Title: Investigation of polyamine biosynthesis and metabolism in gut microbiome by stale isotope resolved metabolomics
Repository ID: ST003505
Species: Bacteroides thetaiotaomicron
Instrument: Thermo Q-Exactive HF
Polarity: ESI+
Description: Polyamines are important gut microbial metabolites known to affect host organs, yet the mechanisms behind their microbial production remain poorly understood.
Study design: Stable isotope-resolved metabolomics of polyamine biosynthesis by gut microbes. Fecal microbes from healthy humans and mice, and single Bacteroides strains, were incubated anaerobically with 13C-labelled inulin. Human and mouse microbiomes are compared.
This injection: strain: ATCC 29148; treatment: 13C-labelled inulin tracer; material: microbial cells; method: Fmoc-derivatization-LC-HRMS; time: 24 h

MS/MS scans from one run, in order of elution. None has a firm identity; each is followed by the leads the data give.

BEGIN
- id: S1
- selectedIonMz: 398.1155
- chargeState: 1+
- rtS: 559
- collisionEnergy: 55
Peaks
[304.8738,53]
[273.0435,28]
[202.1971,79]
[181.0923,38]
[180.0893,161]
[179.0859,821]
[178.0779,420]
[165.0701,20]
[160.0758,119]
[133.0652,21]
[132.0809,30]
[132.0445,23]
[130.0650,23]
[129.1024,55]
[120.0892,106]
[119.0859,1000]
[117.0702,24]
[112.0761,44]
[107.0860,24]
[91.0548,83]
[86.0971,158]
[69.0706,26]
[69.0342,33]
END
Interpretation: Ion C23H21KNO3+, likely [M+K]+ of C23H21NO3; structure open. Class: Fluorenes. Another ion of the same compound would help confirm this.
Peak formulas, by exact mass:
179.0859 C14H11+
178.0779 C14H10+•
160.0758 C10H10NO+
119.0859 C9H11+
112.0761 C6H10NO+
91.0548 C7H7+
86.0971 C5H12N+

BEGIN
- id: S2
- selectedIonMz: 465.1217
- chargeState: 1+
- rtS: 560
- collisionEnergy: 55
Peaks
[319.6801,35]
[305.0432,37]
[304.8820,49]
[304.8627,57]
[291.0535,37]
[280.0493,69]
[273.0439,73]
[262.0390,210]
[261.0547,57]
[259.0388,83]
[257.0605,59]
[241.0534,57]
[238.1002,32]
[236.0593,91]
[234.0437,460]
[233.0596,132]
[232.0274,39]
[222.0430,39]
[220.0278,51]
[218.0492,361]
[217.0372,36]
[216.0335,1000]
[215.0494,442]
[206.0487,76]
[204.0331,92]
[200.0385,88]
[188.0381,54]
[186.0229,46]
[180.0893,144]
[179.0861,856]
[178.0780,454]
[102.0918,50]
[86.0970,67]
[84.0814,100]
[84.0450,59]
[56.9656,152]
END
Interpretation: Likely O=C(NC(Cc1c[nH]c2ccccc12)C(=O)O)OCC1c2ccccc2-c2ccccc21 (C26H22N2O4, [M+K]+). Class: Fluorenes. Another ion of the same compound would help confirm this.
Peak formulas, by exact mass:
273.0439 C15H10KN2O+
179.0861 C14H11+ (*CC1c2ccccc2-c2ccccc21)
178.0780 C14H10+•
102.0918 C5H12NO+
86.0970 C5H12N+
84.0814 C5H10N+
84.0450 C4H6NO+

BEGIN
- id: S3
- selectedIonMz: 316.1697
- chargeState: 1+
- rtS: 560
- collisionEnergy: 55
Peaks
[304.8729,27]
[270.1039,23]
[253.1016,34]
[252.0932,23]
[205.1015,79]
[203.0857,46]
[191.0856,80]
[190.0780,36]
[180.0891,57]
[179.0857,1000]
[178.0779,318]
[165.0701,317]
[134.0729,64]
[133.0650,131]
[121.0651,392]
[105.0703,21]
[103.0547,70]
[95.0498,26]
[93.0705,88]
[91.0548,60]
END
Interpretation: Ion formula probably C22H22NO+.
Peak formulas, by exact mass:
205.1015 C16H13+
203.0857 C16H11+
191.0856 C15H11+
179.0857 C14H11+
178.0779 C14H10+•
165.0701 C13H9+
133.0650 C9H9O+
121.0651 C8H9O+
103.0547 C8H7+
93.0705 C7H9+
91.0548 C7H7+

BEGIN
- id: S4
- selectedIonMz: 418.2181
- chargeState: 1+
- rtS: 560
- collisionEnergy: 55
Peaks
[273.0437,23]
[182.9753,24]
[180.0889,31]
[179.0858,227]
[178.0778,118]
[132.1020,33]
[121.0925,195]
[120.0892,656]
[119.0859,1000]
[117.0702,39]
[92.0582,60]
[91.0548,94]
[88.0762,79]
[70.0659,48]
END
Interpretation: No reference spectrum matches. No formula scored well. By mass alone: 119.0859 C9H11+, 91.0548 C7H7+, 88.0762 C4H10NO+.

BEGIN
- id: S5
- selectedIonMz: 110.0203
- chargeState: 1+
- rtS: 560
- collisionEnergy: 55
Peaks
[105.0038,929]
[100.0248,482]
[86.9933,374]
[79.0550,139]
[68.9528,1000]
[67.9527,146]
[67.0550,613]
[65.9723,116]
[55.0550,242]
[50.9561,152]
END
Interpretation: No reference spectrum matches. No formula scored well.

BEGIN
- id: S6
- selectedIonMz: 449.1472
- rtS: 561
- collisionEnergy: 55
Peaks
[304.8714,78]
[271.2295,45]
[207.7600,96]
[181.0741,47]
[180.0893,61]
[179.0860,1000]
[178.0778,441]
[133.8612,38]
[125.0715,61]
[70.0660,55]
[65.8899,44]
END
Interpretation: Likely O=C(NC(Cc1c[nH]c2ccccc12)C(=O)O)OCC1c2ccccc2-c2ccccc21 (C26H22N2O4, [M+Na]+). Class: Fluorenes. Another ion of the same compound would help confirm this.
Peak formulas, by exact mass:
181.0741 C10H10N2Na+
179.0860 C14H11+ (*CC1c2ccccc2-c2ccccc21)
178.0778 C14H10+•
125.0715 C6H9N2O+
70.0660 C4H8N+

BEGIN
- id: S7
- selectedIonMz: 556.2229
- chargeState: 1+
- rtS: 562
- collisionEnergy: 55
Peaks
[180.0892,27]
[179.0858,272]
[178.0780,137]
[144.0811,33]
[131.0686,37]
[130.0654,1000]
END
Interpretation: Ion formula probably C35H30N3O4+.
Peak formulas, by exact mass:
179.0858 C14H11+
178.0780 C14H10+•
130.0654 C9H8N+

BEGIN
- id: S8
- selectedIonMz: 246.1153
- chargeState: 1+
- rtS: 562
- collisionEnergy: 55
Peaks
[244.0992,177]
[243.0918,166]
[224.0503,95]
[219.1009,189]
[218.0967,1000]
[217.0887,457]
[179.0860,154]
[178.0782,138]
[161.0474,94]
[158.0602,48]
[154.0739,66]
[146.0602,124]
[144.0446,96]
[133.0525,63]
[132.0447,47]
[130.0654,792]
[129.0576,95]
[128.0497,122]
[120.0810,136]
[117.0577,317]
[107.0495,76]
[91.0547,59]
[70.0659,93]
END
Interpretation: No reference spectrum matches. No formula scored well. By mass alone: 70.0659 C4H8N+.

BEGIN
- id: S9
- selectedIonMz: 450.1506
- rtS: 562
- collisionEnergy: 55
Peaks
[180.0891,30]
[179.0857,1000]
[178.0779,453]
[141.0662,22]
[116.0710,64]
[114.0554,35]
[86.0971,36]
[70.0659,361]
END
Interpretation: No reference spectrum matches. No formula scored well. By mass alone: 116.0710 C5H10NO2+, 70.0659 C4H8N+.

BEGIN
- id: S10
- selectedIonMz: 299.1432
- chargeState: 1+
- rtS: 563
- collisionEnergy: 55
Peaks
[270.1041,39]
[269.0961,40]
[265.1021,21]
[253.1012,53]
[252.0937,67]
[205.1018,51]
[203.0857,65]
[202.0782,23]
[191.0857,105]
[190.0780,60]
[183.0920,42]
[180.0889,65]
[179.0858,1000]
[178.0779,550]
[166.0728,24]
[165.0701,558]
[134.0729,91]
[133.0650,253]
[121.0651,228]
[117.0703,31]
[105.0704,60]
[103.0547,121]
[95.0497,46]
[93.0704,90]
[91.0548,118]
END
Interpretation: Ion C22H19O+, likely [M+H]+ of C22H18O; structure open.
Peak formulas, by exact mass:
205.1018 C16H13+ (C6H6O lost)
203.0857 C16H11+ (C6H8O lost)
191.0857 C15H11+
179.0858 C14H11+
178.0779 C14H10+•
165.0701 C13H9+
133.0650 C9H9O+
121.0651 C8H9O+
105.0704 C8H9+
103.0547 C8H7+
95.0497 C6H7O+
93.0704 C7H9+
91.0548 C7H7+

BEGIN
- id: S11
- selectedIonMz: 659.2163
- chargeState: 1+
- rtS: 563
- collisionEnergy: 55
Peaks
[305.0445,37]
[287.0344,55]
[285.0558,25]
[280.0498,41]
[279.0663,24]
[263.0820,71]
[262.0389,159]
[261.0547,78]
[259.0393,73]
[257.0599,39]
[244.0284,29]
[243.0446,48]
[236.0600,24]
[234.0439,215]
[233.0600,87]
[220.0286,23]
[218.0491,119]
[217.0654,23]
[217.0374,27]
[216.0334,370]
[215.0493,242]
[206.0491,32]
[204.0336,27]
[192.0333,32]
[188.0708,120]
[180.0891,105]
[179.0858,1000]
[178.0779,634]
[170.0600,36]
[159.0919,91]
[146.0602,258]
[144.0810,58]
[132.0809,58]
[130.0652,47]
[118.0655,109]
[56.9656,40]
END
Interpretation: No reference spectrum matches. No formula scored well. By mass alone: 159.0919 C10H11N2+, 146.0602 C9H8NO+, 144.0810 C10H10N+, 132.0809 C9H10N+, 118.0655 C8H8N+.

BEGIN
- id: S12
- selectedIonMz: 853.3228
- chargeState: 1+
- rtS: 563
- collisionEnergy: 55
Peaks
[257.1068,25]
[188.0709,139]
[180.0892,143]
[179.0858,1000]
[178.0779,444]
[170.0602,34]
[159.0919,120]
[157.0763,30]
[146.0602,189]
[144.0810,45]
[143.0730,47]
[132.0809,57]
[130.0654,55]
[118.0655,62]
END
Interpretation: Likely O=C(NC(Cc1c[nH]c2ccccc12)C(=O)O)OCC1c2ccccc2-c2ccccc21 (C26H22N2O4, [2M+H]+). Another ion of the same compound would help confirm this.
Peak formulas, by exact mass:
188.0709 C11H10NO2+ (*C(Cc1c[nH]c2ccccc12)C(=O)O)
179.0858 C14H11+ (*CC1c2ccccc2-c2ccccc21)
178.0779 C14H10+•
159.0919 C10H11N2+ tryptophan immonium
146.0602 C9H8NO+
144.0810 C10H10N+
132.0809 C9H10N+ (*Cc1c[nH]c2ccccc12)
130.0654 C9H8N+ indolylmethyl (quinolinium)
118.0655 C8H8N+ (*c1c[nH]c2ccccc12)

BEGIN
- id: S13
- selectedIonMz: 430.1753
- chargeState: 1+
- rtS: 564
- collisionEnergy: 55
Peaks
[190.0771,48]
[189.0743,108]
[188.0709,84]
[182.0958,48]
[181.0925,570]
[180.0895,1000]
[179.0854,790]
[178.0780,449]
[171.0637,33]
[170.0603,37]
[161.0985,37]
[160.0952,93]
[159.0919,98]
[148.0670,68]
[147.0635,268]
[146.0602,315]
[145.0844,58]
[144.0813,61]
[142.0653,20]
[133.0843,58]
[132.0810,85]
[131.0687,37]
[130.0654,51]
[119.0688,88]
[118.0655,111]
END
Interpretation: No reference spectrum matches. No formula scored well. By mass alone: 159.0919 C10H11N2+, 146.0602 C9H8NO+, 144.0813 C10H10N+, 132.0810 C9H10N+, 130.0654 C9H8N+, 118.0655 C8H8N+.

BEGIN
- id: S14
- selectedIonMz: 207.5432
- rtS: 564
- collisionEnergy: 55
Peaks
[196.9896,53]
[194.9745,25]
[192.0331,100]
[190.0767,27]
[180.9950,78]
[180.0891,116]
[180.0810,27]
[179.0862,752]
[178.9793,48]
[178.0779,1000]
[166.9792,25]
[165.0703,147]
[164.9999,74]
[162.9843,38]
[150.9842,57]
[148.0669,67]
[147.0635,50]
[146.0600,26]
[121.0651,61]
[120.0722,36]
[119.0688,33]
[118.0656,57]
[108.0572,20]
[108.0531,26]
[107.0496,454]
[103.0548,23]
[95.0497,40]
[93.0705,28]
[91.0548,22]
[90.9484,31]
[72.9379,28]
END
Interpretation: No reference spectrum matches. No formula scored well.

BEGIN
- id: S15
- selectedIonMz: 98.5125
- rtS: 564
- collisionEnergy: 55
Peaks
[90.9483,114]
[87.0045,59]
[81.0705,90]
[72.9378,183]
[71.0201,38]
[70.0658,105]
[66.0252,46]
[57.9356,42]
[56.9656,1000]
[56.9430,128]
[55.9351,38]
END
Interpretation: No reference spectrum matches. No formula scored well.

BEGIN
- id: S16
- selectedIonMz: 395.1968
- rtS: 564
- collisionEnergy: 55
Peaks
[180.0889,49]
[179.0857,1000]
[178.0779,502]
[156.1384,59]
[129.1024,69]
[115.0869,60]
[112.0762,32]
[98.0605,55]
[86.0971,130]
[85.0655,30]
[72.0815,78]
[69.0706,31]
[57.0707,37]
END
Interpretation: Ion C23H27N2O4+, likely [M+H]+ of C23H26N2O4; structure open. Class: Fluorenes. The spectrum may be mixed.
Peak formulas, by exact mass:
179.0857 C14H11+
178.0779 C14H10+•
156.1384 C9H18NO+
129.1024 C6H13N2O+
115.0869 C5H11N2O+
98.0605 C5H8NO+
86.0971 C5H12N+
72.0815 C4H10N+
